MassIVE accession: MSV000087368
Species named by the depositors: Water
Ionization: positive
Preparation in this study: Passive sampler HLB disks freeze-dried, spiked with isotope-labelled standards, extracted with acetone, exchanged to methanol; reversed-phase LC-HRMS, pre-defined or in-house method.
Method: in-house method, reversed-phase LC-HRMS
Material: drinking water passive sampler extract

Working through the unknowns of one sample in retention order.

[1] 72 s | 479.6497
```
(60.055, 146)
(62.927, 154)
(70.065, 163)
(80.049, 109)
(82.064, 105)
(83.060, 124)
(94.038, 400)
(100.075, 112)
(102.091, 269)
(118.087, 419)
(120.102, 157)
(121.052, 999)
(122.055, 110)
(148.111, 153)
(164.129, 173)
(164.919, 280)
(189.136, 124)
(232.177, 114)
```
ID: Fragments with one fitting formula: 120.102 C5H14NO2+, 102.091 C5H12NO+, 70.065 C4H8N+. Commonly read as 70.065 (proline immonium), though other structures fit.

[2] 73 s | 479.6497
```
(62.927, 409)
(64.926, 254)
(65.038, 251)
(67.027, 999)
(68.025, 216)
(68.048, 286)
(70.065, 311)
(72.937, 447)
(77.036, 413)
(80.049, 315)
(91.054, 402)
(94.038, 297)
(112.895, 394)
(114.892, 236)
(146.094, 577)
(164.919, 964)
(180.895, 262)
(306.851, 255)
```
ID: Fragments with one fitting formula: 70.065 C4H8N+. Commonly read as 70.065 (proline immonium), though other structures fit.

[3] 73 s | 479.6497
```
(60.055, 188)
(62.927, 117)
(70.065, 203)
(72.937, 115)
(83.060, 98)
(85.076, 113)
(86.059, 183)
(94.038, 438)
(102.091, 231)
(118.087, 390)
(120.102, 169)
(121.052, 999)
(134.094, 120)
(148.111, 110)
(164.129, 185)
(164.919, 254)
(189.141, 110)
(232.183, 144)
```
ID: Fragments with one fitting formula: 120.102 C5H14NO2+, 102.091 C5H12NO+, 85.076 C4H9N2+, 70.065 C4H8N+. Commonly read as 70.065 (proline immonium), though other structures fit.

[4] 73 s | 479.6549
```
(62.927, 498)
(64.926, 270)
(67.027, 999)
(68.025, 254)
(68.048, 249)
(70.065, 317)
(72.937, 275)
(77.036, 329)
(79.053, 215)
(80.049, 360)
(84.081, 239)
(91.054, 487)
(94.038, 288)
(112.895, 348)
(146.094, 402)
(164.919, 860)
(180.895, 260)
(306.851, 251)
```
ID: Fragments with one fitting formula: 84.081 C5H10N+, 70.065 C4H8N+. Commonly read as 84.081 (lysine or pipecolate immonium), 70.065 (proline immonium), though other structures fit.

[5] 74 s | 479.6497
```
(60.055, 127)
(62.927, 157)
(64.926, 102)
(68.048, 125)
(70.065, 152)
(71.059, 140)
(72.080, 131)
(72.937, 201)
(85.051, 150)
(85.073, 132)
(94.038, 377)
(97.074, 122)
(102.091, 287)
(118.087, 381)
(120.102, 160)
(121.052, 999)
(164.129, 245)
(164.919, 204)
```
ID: Fragments with one fitting formula: 120.102 C5H14NO2+, 102.091 C5H12NO+, 70.065 C4H8N+. Commonly read as 70.065 (proline immonium), though other structures fit.

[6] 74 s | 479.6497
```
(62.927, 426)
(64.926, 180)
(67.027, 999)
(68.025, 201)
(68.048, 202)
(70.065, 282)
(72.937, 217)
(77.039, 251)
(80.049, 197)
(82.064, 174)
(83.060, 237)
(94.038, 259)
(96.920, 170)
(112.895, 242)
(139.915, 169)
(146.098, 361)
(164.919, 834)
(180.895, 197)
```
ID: Fragments with one fitting formula: 70.065 C4H8N+. Commonly read as 70.065 (proline immonium), though other structures fit.

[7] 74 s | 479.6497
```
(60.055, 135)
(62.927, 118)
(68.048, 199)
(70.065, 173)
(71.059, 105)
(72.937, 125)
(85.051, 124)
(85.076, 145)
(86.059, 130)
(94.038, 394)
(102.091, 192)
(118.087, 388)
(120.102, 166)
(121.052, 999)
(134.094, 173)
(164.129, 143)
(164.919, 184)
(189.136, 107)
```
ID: Fragments with one fitting formula: 120.102 C5H14NO2+, 102.091 C5H12NO+, 85.076 C4H9N2+, 70.065 C4H8N+. Commonly read as 70.065 (proline immonium), though other structures fit.

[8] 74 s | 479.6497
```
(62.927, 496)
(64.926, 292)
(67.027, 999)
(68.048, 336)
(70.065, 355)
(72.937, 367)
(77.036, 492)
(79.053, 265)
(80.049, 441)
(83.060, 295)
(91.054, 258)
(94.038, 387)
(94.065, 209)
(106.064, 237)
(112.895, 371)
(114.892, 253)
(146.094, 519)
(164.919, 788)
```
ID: Fragments with one fitting formula: 94.065 C6H8N+, 70.065 C4H8N+. Commonly read as 70.065 (proline immonium), though other structures fit.

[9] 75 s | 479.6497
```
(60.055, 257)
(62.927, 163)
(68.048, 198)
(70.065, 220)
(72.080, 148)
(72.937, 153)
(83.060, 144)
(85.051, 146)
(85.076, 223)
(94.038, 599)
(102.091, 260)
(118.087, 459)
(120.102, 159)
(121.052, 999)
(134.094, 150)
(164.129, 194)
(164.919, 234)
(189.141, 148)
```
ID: Fragments with one fitting formula: 120.102 C5H14NO2+, 102.091 C5H12NO+, 85.076 C4H9N2+, 70.065 C4H8N+. Commonly read as 70.065 (proline immonium), though other structures fit.

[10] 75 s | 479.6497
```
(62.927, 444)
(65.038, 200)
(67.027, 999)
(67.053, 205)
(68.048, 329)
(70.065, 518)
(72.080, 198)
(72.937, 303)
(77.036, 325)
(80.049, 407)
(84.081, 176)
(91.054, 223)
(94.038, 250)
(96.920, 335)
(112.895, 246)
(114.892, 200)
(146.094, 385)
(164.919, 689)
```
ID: Fragments with one fitting formula: 84.081 C5H10N+, 70.065 C4H8N+. Commonly read as 84.081 (lysine or pipecolate immonium), 70.065 (proline immonium), though other structures fit.

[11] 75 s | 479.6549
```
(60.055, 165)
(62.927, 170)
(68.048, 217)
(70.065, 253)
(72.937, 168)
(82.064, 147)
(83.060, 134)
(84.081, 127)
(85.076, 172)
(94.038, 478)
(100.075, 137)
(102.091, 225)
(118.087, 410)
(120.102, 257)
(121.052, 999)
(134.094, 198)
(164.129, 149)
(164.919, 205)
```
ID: Fragments with one fitting formula: 120.102 C5H14NO2+, 102.091 C5H12NO+, 85.076 C4H9N2+, 84.081 C5H10N+, 70.065 C4H8N+. Commonly read as 70.065 (proline immonium), though other structures fit.

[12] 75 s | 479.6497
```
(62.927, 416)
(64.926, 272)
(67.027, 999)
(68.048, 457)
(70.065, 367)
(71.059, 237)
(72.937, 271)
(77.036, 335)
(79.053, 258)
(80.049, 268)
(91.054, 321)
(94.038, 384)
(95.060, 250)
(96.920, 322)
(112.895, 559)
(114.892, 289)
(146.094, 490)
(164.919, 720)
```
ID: Fragments with one fitting formula: 95.060 C5H7N2+, 70.065 C4H8N+. Commonly read as 70.065 (proline immonium), though other structures fit.

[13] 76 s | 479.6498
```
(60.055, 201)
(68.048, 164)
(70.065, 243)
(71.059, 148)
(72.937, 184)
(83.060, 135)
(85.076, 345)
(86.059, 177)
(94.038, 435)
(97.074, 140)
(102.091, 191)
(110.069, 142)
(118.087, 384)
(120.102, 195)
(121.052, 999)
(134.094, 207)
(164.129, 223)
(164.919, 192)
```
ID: Fragments with one fitting formula: 120.102 C5H14NO2+, 102.091 C5H12NO+, 85.076 C4H9N2+, 70.065 C4H8N+. Commonly read as 70.065 (proline immonium), though other structures fit.

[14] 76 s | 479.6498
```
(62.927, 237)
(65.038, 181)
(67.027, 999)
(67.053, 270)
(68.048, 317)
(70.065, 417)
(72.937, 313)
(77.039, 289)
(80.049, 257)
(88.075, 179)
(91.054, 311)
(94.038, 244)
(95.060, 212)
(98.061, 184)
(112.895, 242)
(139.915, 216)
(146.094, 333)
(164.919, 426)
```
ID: Fragments with one fitting formula: 95.060 C5H7N2+, 88.075 C4H10NO+, 70.065 C4H8N+. Commonly read as 70.065 (proline immonium), though other structures fit.

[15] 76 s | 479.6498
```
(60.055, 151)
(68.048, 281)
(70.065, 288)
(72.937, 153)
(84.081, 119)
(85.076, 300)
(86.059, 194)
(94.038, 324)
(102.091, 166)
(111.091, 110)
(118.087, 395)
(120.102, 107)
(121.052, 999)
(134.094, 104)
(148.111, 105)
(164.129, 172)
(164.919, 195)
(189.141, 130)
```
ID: Fragments with one fitting formula: 120.102 C5H14NO2+, 102.091 C5H12NO+, 85.076 C4H9N2+, 84.081 C5H10N+, 70.065 C4H8N+. Commonly read as 70.065 (proline immonium), though other structures fit.
